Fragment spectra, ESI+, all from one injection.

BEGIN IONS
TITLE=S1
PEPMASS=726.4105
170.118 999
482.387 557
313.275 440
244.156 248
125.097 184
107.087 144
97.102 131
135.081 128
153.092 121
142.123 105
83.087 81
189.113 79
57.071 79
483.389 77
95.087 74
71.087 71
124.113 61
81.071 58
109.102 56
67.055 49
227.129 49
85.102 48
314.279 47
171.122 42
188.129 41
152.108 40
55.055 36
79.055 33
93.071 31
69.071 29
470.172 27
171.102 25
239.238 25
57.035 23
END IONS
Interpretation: By mass alone: 142.123 C8H16NO+, 135.081 C9H11O+, 107.087 C8H11+, 97.102 C7H13+, 83.087 C6H11+. Ranked ion formulas (unconfirmed): C30H64NO18+ (86% of fragment height). Retention time: 10.5 min.

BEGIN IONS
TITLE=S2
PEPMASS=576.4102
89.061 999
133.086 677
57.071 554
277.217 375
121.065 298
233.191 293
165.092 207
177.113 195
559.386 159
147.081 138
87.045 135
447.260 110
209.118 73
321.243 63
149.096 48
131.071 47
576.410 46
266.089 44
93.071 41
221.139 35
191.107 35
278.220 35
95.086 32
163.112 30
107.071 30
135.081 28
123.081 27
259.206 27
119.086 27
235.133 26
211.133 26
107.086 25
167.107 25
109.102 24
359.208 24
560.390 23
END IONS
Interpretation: Assigned ions: 121.065 C8H9O+, 89.061 C4H9O2+, 57.071 C4H9+. [M+NH4]+ of C30H54O9; best candidate, uncertain: Anapoe-X-114, CC(C)(C)CC(C)(C)c1ccc(OCCOCCOCCOCCOCCOCCOCCOCCO)cc1. Retention time: 10.6 min.
Chance of each structure for C30H54O9 [M+NH4]+: 0.54 Anapoe-X-114, CC(C)(C)CC(C)(C)c1ccc(OCCOCCOCCOCCOCCOCCOCCOCCO)cc1 | 0.11 CCCCCCCCc1ccc(OCCOCCOCCOCCOCCOCCOCCOCCO)cc1 | 0.35 something else

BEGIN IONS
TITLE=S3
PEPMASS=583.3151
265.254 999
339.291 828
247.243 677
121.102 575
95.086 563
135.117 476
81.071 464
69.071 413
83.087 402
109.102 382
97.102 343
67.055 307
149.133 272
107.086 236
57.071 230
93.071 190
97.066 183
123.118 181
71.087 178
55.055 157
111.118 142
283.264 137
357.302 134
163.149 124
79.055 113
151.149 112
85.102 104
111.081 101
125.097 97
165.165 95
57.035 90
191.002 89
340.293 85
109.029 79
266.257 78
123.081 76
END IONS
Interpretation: Tentatively the lipid SQMG 18:1 (C27H50O11S, [M+H]+). Retention time: 10.7 min.

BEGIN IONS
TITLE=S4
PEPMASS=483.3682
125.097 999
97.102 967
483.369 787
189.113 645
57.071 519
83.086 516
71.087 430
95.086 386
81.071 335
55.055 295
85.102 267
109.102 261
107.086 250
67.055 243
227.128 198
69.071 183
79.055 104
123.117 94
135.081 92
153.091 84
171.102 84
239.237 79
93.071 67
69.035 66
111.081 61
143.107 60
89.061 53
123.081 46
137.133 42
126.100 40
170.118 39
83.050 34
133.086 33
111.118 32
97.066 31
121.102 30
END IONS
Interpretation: Ion formula probably C28H51O6+. Another ion of the same compound would help confirm this. Retention time: 10.7 min.

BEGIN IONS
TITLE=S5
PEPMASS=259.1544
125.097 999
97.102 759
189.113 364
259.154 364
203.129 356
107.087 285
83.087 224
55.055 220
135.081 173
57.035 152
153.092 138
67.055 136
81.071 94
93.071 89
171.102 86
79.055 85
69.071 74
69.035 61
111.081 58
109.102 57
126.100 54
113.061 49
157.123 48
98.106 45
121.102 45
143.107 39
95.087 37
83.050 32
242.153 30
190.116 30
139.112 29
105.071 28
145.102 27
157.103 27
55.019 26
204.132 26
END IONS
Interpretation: Losses from the precursor: C6H10O5 to 97.102. Likely formula C13H22O5 ([M+H]+, ion C13H23O5+). Class: Fatty Acyls. Retention time: 10.5 min.
Chance of each structure for C13H22O5 [M+H]+: 0.05 COC(=O)CCCCCCCC(=O)OCC1CO1 (in silico) | 0.04 9-[(3-methyloxiran-2-yl)methoxy]-9-oxononanoic acid, CC1OC1COC(=O)CCCCCCCC(=O)O | 0.03 10-(oxiran-2-ylmethoxy)-10-oxodecanoic acid, O=C(O)CCCCCCCCC(=O)OCC1CO1 | 0.88 something else

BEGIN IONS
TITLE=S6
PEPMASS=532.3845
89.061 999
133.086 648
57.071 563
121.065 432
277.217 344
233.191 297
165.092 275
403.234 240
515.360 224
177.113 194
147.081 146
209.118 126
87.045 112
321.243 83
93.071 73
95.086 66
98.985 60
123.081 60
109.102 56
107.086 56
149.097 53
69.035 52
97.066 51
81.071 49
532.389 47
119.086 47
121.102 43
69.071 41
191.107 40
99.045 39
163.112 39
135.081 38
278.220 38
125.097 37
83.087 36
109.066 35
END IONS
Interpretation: [M+NH4]+ of C28H50O8, probably CC(C)(C)CC(C)(C)c1ccc(OCCOCCOCCOCCOCCOCCOCCO)cc1. Retention time: 10.6 min.
Chance of each structure for C28H50O8 [M+NH4]+: 0.74 CC(C)(C)CC(C)(C)c1ccc(OCCOCCOCCOCCOCCOCCOCCO)cc1 | 0.26 something else

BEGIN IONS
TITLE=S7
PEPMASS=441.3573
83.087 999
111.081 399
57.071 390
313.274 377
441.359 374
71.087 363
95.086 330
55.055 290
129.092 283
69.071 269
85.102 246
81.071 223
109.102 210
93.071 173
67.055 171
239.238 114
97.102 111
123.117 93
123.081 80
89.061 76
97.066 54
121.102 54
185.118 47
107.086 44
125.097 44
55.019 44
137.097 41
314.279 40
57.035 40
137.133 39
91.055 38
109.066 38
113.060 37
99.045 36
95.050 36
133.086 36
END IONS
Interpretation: By mass alone: 129.092 C7H13O2+, 111.081 C7H11O+, 95.086 C7H11+, 83.087 C6H11+, 71.087 C5H11+. Retention time: 10.6 min.

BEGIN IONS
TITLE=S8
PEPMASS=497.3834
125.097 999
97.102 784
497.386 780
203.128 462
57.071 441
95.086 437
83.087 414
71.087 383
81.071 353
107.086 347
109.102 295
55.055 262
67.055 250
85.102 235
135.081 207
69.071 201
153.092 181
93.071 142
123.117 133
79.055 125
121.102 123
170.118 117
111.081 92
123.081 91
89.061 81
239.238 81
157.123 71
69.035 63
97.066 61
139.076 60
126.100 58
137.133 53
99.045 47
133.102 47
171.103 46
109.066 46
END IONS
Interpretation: Fragment formulas: 203.128 C10H19O4+, 97.102 C7H13+, 95.086 C7H11+, 83.087 C6H11+, 71.087 C5H11+, 57.071 C4H9+. Ion formula probably C29H53O6+. Retention time: 10.7 min.

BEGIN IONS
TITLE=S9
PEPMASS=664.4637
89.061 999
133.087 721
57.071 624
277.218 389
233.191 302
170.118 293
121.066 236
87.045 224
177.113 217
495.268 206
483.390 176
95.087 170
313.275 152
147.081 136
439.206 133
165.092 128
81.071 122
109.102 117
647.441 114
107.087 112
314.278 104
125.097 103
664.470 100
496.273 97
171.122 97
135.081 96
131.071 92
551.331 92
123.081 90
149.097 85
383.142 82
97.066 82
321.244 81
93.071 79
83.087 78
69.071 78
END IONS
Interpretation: Losses from the precursor: NH3 to 647.441. Ion formula probably C34H66NO11+. A better scan would help confirm this. Retention time: 10.5 min.

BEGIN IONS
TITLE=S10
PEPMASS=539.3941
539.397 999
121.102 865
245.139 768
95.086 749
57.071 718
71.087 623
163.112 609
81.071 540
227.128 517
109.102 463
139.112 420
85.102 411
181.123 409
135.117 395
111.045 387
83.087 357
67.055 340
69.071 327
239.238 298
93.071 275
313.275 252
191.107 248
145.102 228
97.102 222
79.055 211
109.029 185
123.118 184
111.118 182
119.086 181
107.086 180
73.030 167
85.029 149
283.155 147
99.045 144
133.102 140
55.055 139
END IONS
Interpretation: Ion formula probably C31H55O7+. Retention time: 10.7 min.

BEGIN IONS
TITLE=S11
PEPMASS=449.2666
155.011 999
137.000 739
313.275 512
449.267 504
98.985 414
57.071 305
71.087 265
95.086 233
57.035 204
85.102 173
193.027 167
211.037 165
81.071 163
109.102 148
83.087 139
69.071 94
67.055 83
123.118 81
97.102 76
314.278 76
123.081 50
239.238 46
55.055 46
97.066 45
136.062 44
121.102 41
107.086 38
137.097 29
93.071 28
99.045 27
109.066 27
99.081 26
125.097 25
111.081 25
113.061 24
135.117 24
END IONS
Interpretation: By mass alone: 109.102 C8H13+, 95.086 C7H11+, 85.102 C6H13+, 81.071 C6H9+, 71.087 C5H11+. Ranked ion formulas (unconfirmed): C22H42O7P+ (86% of fragment height). Retention time: 10.7 min.

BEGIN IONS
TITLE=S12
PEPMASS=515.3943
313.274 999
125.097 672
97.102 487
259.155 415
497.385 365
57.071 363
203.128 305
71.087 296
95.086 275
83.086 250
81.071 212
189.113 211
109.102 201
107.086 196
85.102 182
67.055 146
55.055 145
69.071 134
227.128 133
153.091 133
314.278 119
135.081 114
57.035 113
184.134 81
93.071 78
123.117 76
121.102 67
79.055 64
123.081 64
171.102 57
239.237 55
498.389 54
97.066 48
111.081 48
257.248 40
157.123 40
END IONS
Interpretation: Likely formula C29H54O7 ([M+H]+, ion C29H55O7+). Class: Glycerolipids. Retention time: 10.6 min.
Chance of each structure for C29H54O7 [M+H]+: 0.06 CCCCCCCCCCCCCCCC(=O)OCC(CO)OC(=O)CCCCCCCC(=O)OC (in silico) | 0.05 CCCCCCCCCCCCCCCC(=O)OC(CO)COC(=O)CCCCCCCC(=O)OC (in silico) | 0.89 something else

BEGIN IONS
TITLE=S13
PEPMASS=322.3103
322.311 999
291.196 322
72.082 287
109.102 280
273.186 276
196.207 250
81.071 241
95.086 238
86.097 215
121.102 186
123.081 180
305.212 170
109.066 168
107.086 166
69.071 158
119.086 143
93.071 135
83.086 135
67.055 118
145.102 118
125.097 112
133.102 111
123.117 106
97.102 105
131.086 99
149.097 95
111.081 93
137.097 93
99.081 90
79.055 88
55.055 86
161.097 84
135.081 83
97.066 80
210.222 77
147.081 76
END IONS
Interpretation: Composition C21H40NO+; not identified further. Another ion of the same compound would help confirm this. Retention time: 10.6 min.

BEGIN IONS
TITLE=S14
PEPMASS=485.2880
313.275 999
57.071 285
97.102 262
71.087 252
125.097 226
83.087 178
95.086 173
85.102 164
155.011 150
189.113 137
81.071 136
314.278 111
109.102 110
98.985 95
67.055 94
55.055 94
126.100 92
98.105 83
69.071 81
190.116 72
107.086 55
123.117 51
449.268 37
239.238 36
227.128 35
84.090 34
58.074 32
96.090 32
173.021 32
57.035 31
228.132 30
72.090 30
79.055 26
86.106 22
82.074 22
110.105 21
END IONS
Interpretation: Likely the lipid LPG 16:0 (C22H45O9P, [M+H]+). Retention time: 10.7 min.

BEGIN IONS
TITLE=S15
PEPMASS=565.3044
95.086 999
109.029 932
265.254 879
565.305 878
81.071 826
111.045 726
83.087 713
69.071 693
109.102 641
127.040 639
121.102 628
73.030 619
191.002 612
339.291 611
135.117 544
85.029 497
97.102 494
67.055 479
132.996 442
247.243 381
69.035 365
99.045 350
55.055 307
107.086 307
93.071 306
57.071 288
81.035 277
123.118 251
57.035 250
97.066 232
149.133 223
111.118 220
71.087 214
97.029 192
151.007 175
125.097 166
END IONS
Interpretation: Ion formula probably C27H49O10S+. Another ion of the same compound would help confirm this. Retention time: 10.7 min.

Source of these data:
Source given for the study: environmental samples
Extract: PPL solid-phase extraction
Method: laboratory 12
Material: algae extract
Data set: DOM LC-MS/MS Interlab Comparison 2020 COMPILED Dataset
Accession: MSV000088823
